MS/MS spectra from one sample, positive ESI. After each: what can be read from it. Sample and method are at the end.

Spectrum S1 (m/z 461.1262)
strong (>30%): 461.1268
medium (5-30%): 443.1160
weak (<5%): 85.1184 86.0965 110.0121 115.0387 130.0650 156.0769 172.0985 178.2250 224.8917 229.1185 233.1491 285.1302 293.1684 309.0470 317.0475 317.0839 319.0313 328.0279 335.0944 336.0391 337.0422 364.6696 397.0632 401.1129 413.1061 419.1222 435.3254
Mass differences fit H2O to 443.1160. Ion formula probably C22H20F3N4O2S+. (p = 0.57). CE 20.
Structure candidates for C22H21F3N4O3S [M+H-H2O]+, most likely first: eliapixant, Cc1cnc(-c2cc(OC3CCOC3)cc(C(=O)NC(C)c3cnc(C(F)(F)F)nc3)c2)s1 0.29; something else 0.71

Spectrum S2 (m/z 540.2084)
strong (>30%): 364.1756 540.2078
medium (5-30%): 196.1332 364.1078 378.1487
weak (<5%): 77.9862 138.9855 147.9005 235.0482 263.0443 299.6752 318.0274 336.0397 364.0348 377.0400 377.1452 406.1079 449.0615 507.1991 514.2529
Mass differences fit C6H8O6 to 364.1756. Likely formula C25H33NO12 ([M+H]+, ion C25H34NO12+). A better scan would help confirm this. (p = 0.90). CE 20.

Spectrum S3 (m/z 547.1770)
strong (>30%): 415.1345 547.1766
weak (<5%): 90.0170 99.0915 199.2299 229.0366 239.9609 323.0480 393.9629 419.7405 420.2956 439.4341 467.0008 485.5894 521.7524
Mass differences fit C5H8O4 to 415.1345. [M+Na]+ of C21H28N6O10; best candidate, uncertain: COC(=O)NC(C(=O)OC)C(O)Cc1c(C)nc2n(C)c3c(ncn3C3OC(CO)C(O)C3O)c(=O)n12. This ion alone may not settle the call. (p = 0.53). CE 20.

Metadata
Source given for the study: Homo sapiens
Project: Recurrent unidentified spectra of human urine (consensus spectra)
